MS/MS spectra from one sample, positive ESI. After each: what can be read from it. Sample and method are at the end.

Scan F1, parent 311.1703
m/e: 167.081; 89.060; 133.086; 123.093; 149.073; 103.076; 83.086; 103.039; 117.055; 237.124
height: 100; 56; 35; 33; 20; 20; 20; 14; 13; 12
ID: Ion formula probably C13H27O8+. Retention 2.0 min.
Annotated peaks: 83.086 = C6H11+; 89.060 = C4H9O2+; 103.039 = C4H7O3+; 103.076 = C5H11O2+; 117.055 = C5H9O3+

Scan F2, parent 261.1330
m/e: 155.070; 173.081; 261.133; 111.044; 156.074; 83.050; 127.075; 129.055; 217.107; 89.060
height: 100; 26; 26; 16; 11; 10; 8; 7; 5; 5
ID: Reads as magnesium adduct ion (MgC12H19N3O2+). Retention 2.1 min.

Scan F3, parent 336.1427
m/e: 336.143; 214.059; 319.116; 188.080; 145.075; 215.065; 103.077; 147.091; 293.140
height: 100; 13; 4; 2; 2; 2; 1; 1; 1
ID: Ion formula probably C16H19N5NaO2+. This ion alone may not settle the call. Retention 2.2 min.
Annotated peaks: 103.077 = C5H11O2+; 145.075 = C9H9N2+; 147.091 = C9H11N2+; 188.080 = C8H11N3NaO+; 214.059 = C9H9N3NaO2+; 293.140 = C15H18N4NaO+; 319.116 = C16H16N4NaO2+; 336.143 = precursor

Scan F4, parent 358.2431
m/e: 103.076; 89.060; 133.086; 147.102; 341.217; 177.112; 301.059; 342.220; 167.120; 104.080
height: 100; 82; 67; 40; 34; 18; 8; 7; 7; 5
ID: [M+NH4]+ of C15H32O8, probably COCCOCCOCCOCCOCCOCCOCCO. Class: Organooxygen compounds. Retention 2.4 min.
Annotated peaks: 89.060 = C4H9O2+; 103.076 = C5H11O2+; 147.102 = C7H15O3+; 177.112 = C8H17O4+; 341.217 = C15H33O8+
Chance of each structure for C15H32O8 [M+NH4]+: COCCOCCOCCOCCOCCOCCOCCO (76%); other (24%)

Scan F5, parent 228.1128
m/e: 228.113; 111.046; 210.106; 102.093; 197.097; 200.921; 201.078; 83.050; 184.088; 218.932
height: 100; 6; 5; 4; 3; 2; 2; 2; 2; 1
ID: Ion formula probably C13H14N3O+. This scan alone may not settle the call. Retention 2.1 min.

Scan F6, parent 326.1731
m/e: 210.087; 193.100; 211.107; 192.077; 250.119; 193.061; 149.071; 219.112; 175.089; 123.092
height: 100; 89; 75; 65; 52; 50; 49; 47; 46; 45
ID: Ion formula probably C15H24N3O5+. The call may need more than this one scan. Retention 2.4 min.
Annotated peaks: 123.092 = C7H11N2+; 149.071 = C8H9N2O+; 192.077 = C9H10N3O2+; 193.061 = C9H9N2O3+; 210.087 = C9H12N3O3+; 211.107 = C10H15N2O3+; 219.112 = C12H15N2O2+; 250.119 = C12H16N3O3+

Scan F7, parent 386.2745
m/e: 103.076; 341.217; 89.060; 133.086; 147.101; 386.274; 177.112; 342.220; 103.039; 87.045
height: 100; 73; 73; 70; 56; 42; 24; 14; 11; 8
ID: Ion formula probably C17H40NO8+. Retention 2.2 min.
Annotated peaks: 87.045 = C4H7O2+; 89.060 = C4H9O2+; 103.039 = C4H7O3+; 103.076 = C5H11O2+; 147.101 = C7H15O3+; 177.112 = C8H17O4+; 341.217 = C15H33O8+; 386.274 = precursor

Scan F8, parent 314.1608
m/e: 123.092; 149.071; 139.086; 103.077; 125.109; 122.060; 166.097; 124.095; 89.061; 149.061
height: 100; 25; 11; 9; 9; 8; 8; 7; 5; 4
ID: Ion formula probably C16H20N5O2+. Retention 2.2 min.
Annotated peaks: 122.060 = C7H8NO+; 123.092 = C7H11N2+; 139.086 = C7H11N2O+; 149.061 = C9H9O2+; 149.071 = C8H9N2O+; 166.097 = C8H12N3O+

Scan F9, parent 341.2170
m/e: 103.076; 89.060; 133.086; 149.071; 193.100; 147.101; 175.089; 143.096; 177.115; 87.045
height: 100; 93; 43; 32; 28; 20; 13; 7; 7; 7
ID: Likely formula C15H32O8 ([M+H]+, ion C15H33O8+). Class: Organooxygen compounds. Retention 2.2 min.
Annotated peaks: 87.045 = C4H7O2+; 89.060 = C4H9O2+; 103.076 = C5H11O2+; 147.101 = C7H15O3+
Chance of each structure for C15H32O8 [M+H]+: COCCOCCOCCOCCOCCOCCOCCO (27%); other (73%)

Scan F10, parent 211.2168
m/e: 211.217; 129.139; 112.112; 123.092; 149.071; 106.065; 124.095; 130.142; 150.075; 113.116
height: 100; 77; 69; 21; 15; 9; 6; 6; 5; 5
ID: Likely formula C13H26N2 ([M+H]+, ion C13H27N2+). Retention 2.2 min.
Annotated peaks: 112.112 = C7H14N+; 129.139 = C7H17N2+; 211.217 = precursor

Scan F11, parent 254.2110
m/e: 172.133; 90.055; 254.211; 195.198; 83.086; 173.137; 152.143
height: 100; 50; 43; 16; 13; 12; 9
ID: Ion formula probably C15H28NO2+. Retention 2.4 min.
Annotated peaks: 83.086 = C6H11+; 90.055 = C3H8NO2+; 152.143 = C10H18N+; 172.133 = C9H18NO2+; 254.211 = precursor

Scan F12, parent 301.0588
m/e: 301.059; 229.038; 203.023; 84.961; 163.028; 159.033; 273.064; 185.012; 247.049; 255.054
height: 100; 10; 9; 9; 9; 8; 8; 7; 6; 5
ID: Reads as metal adduct ion. Retention 2.4 min.

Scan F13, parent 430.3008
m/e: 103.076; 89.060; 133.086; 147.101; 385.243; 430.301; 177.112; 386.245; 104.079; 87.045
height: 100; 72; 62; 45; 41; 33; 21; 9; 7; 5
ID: Precursor loses C2H7N to 385.243. Fragments with one fitting formula: 89.060 C4H9O2+. Retention 2.4 min.

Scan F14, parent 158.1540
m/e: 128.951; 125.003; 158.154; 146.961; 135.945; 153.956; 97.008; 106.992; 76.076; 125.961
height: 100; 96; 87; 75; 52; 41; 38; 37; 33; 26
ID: Likely formula C9H19NO ([M+H]+, ion C9H20NO+). Much of the strong signal is not assigned to this ion. Retention 2.3 min.

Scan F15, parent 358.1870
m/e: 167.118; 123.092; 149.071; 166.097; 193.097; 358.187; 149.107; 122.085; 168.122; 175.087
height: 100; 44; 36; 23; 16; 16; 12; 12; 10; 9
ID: Likely formula C18H23N5O3 ([M+H]+, ion C18H24N5O3+). Retention 2.1 min.
Annotated peaks: 123.092 = C7H11N2+; 149.071 = C8H9N2O+; 149.107 = C9H13N2+; 166.097 = C8H12N3O+; 167.118 = C9H15N2O+; 175.087 = C10H11N2O+; 193.097 = C10H13N2O2+; 358.187 = precursor

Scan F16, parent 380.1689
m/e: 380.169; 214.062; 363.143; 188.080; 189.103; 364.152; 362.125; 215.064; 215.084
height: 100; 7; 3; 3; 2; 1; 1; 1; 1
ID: Likely formula C18H23N5O3 ([M+Na]+, ion C18H23N5NaO3+). This ion alone may not settle the call. Retention 2.2 min.
Annotated peaks: 189.103 = C11H13N2O+; 363.143 = C18H20N4NaO3+; 364.152 = C18H21N4NaO3+•; 380.169 = precursor

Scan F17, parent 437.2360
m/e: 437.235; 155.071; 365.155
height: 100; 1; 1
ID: [M+Na]+ of C18H38O10, probably Nonaethylene glycol, OCCOCCOCCOCCOCCOCCOCCOCCOCCO. Class: Organooxygen compounds. This ion alone may not settle the call. Retention 2.2 min.

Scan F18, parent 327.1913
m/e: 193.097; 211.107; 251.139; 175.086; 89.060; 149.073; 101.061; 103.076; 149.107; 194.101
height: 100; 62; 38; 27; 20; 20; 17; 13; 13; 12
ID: Fragments with one fitting formula: 149.107 C9H13N2+, 89.060 C4H9O2+. Tentative formulas, best first: C16H27N2O5+ (score 0.28, explains 60%). Retention 2.3 min.

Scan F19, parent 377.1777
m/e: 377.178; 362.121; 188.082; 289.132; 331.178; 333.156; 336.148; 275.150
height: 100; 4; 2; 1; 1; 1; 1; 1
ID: Ion formula C15H30NaO9+; adduct and structure open. This ion alone may not settle the call. Retention 2.2 min.

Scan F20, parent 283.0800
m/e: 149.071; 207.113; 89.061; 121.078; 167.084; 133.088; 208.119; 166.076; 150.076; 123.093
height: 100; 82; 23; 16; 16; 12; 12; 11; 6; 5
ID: No confident match or formula. Retention 2.1 min.

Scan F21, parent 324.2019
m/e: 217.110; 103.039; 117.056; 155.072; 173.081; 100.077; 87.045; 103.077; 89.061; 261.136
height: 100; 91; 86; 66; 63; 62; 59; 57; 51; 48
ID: Ion formula C14H30NO7+; adduct and structure open. Retention 2.1 min.
Annotated peaks: 87.045 = C4H7O2+; 89.061 = C4H9O2+; 103.039 = C4H7O3+; 103.077 = C5H11O2+; 173.081 = C8H13O4+

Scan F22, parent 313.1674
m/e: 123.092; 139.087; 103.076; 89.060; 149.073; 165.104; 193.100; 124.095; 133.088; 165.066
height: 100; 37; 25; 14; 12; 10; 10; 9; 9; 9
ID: Fragments with one fitting formula: 123.092 C7H11N2+, 89.060 C4H9O2+. Tentative formulas, best first: C15H26N2O3P+ (score 0.21, explains 73%). Retention 2.3 min.

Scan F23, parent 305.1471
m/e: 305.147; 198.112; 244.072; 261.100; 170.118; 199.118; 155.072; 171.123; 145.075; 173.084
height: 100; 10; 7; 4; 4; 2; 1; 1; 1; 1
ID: Likely formula C14H22N2O4 ([M+Na]+, ion C14H22N2NaO4+). This ion alone may not settle the call. Retention 2.2 min.
Annotated peaks: 145.075 = C7H10N2Na+; 170.118 = C9H16NO2+; 198.112 = C10H16NO3+; 261.100 = C12H16NNaO4+•; 305.147 = precursor

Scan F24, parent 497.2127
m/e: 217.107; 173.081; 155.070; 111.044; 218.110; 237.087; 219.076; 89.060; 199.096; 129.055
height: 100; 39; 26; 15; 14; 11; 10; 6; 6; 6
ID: Reads as magnesium adduct ion (MgC17H37N4O9S+). Retention 2.4 min.

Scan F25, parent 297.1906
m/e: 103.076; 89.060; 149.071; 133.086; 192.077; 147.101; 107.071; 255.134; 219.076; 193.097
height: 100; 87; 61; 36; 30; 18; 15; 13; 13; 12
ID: Tentatively hexaethylene glycol monomethyl ether, COCCOCCOCCOCCOCCOCCO or a related isomer (C13H28O7, [M+H]+). Class: Organooxygen compounds. Retention 2.1 min.
Annotated peaks: 89.060 = C4H9O2+; 103.076 = C5H11O2+; 107.071 = C4H11O3+; 147.101 = C7H15O3+
Chance of each structure for C13H28O7 [M+H]+: hexaethylene glycol monomethyl ether, COCCOCCOCCOCCOCCOCCO (44%); other (56%)

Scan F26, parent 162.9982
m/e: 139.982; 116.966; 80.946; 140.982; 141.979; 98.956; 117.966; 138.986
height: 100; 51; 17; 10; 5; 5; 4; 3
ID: Reads as inorganic or metal-containing ion. Retention 2.2 min.

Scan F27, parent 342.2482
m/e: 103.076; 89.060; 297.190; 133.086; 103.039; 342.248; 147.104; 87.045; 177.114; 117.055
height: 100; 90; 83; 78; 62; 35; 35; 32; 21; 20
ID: Ion formula probably C15H36NO7+. This scan alone may not settle the call. Retention 2.0 min.
Annotated peaks: 87.045 = C4H7O2+; 89.060 = C4H9O2+; 103.039 = C4H7O3+; 103.076 = C5H11O2+; 117.055 = C5H9O3+; 177.114 = C11H15NO+•; 297.190 = C13H29O7+; 342.248 = precursor

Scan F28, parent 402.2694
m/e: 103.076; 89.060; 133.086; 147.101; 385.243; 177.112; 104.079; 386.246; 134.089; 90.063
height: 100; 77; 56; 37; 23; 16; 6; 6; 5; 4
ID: [M+NH4]+ of C17H36O9, probably COCCOCCOCCOCCOCCOCCOCCOCCO. Class: Organooxygen compounds. Retention 2.4 min.
Annotated peaks: 89.060 = C4H9O2+; 103.076 = C5H11O2+; 147.101 = C7H15O3+; 177.112 = C8H17O4+; 385.243 = C17H37O9+
Chance of each structure for C17H36O9 [M+NH4]+: COCCOCCOCCOCCOCCOCCOCCOCCO (77%); other (23%)

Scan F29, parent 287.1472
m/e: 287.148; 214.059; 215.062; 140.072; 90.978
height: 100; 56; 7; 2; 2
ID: Ion formula probably C13H20N4NaO2+. This ion alone may not settle the call. Retention 2.2 min.
Annotated peaks: 214.059 = C9H9N3NaO2+; 287.148 = precursor

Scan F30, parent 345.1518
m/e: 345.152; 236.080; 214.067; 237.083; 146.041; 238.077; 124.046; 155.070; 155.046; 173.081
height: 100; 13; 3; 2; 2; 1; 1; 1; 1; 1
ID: Ion formula C14H26NaO8+; adduct and structure open. This ion alone may not settle the call. Retention 2.4 min.

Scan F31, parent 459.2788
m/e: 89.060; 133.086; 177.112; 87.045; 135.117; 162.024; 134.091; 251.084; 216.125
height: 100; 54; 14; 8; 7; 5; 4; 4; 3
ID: [M+H]+ of C20H42O11, probably decaethylene glycol, OCCOCCOCCOCCOCCOCCOCCOCCOCCOCCO. Class: Organooxygen compounds. Retention 2.3 min.
Annotated peaks: 87.045 = C4H7O2+; 89.060 = C4H9O2+; 135.117 = C10H15+; 177.112 = C8H17O4+
Chance of each structure for C20H42O11 [M+H]+: decaethylene glycol, OCCOCCOCCOCCOCCOCCOCCOCCOCCOCCO (89%); other (11%)

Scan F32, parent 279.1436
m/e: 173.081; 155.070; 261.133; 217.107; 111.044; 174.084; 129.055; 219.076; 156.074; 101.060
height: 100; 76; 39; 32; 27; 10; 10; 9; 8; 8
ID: Tentatively O=C(CCCCC(=O)OCCOCCO)OCCO or a related isomer (C12H22O7, [M+H]+). Class: Fatty Acyls. Retention 2.1 min.
Annotated peaks: 101.060 = C5H9O2+; 111.044 = C6H7O2+; 129.055 = C6H9O3+; 173.081 = C8H13O4+; 217.107 = C10H17O5+; 261.133 = C12H21O6+
Chance of each structure for C12H22O7 [M+H]+: O=C(CCCCC(=O)OCCOCCO)OCCO (27%); 6-[2-[2-(2-hydroxyethoxy)ethoxy]ethoxy]-6-oxohexanoic acid, O=C(O)CCCCC(=O)OCCOCCOCCO (3%); other (70%)

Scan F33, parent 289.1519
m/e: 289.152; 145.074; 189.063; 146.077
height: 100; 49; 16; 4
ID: Ion formula probably C14H22N2NaO3+. Retention 2.0 min.
Annotated peaks: 145.074 = C7H10N2Na+; 189.063 = C8H10N2NaO2+; 289.152 = precursor

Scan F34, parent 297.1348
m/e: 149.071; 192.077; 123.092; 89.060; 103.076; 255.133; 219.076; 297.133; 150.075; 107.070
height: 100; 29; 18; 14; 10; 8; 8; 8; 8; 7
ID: Ion formula probably C16H17N4O2+. This ion alone may not settle the call. Retention 2.2 min.
Annotated peaks: 103.076 = C5H11O2+; 123.092 = C7H11N2+; 149.071 = C8H9N2O+; 192.077 = C9H10N3O2+; 297.133 = precursor

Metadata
Organism: Homo sapiens
Mass spectrometer: Q Exactive
Study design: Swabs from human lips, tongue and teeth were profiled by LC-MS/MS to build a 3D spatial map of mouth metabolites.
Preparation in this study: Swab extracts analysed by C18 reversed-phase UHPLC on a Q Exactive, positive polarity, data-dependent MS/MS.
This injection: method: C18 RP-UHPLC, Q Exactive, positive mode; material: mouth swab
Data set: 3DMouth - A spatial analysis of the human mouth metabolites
